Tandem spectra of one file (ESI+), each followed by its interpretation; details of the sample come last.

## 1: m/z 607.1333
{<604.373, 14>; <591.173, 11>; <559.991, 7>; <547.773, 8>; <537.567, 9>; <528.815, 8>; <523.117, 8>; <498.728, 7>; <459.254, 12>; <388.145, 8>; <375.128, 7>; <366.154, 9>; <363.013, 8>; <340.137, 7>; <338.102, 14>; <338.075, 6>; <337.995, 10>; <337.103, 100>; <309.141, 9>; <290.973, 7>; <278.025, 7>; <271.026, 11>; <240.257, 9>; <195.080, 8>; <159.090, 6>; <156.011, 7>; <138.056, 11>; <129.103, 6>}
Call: Small ions: 138.056 C7H8NO2+, 129.103 C6H13N2O+. Retention time: 2.2 min.

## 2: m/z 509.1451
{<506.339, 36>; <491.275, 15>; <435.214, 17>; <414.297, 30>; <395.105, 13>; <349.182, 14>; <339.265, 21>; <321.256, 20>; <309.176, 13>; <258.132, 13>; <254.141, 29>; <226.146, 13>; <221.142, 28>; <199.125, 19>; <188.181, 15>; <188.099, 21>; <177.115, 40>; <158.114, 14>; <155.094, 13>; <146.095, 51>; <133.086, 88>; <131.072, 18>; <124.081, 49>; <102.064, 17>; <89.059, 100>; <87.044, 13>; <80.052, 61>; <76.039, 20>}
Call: Small ions: 89.059 C4H9O2+, 87.044 C4H7O2+, 76.039 C2H6NO2+. Often a marker: 89.059 (polyethylene glycol unit); isomers are possible. Retention time: 4.2 min.

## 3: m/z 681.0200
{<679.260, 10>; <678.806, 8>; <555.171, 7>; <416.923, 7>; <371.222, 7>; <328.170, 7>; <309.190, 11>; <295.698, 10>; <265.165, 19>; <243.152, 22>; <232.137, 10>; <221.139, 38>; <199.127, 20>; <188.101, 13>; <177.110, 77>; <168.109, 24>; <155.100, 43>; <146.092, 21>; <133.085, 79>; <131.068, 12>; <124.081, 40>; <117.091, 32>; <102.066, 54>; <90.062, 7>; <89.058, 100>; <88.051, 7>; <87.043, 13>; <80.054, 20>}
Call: Small ions: 146.092 C5H12N3O2+, 87.043 C4H7O2+. Retention time: 4.3 min.

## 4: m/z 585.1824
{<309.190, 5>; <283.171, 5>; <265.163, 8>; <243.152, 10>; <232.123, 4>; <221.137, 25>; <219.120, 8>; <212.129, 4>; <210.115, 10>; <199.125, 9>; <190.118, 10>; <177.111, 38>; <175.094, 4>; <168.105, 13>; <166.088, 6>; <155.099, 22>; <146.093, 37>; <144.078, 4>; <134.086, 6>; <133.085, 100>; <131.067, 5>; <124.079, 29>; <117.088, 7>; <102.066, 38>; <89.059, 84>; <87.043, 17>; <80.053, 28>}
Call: Small ions: 89.059 C4H9O2+, 87.043 C4H7O2+. Often a marker: 89.059 (polyethylene glycol unit); isomers are possible. Retention time: 4.3 min.

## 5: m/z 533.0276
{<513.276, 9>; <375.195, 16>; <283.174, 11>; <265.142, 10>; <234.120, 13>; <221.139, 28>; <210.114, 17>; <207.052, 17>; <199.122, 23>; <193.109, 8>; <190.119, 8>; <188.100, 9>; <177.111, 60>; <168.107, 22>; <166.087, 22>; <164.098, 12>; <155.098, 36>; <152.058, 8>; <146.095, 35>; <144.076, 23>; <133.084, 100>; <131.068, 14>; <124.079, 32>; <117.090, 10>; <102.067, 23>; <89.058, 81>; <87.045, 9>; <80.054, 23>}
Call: Small ions: 144.076 C5H10N3O2+, 87.045 C4H7O2+. Retention time: 4.3 min.

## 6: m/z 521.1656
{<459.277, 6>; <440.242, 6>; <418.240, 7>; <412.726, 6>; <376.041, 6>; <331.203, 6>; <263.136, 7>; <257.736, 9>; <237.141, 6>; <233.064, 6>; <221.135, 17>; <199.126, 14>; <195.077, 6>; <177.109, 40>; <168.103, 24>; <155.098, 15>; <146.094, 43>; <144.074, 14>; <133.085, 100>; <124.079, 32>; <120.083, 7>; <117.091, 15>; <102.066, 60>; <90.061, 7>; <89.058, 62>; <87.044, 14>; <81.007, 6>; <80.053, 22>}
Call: Small ions: 168.103 C9H14NO2+, 87.044 C4H7O2+. Retention time: 4.3 min.

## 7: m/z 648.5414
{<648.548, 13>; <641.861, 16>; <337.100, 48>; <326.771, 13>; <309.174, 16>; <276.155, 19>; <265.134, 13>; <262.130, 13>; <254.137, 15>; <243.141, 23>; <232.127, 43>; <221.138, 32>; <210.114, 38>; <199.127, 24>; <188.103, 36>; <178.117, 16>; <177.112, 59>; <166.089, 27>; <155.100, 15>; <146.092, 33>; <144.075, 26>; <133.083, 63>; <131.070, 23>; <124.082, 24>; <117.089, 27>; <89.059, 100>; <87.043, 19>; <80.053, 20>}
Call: Small ions: 89.059 C4H9O2+, 87.043 C4H7O2+. Often a marker: 89.059 (polyethylene glycol unit); isomers are possible. Retention time: 4.3 min.

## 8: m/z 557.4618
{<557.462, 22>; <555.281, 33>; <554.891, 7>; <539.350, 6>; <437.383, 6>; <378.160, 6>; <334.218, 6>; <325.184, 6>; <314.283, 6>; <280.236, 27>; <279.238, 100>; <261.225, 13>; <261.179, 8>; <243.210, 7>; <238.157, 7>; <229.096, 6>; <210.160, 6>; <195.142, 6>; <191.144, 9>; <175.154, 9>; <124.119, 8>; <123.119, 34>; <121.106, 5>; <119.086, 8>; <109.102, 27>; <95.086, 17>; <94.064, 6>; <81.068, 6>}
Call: Small ions: 119.086 C9H11+, 109.102 C8H13+, 95.086 C7H11+. Retention time: 6.8 min.

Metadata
Sample origin: Homo sapiens
MS platform: impact
Study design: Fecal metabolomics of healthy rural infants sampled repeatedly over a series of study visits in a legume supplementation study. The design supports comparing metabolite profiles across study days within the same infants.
Extract: ethanol-water (9:1)
Time: day 0
Material: feces
Clinical group: healthy
Method: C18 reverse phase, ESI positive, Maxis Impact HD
Title: Malawi Legume Study
Tags: Stool, metabolomics
Repository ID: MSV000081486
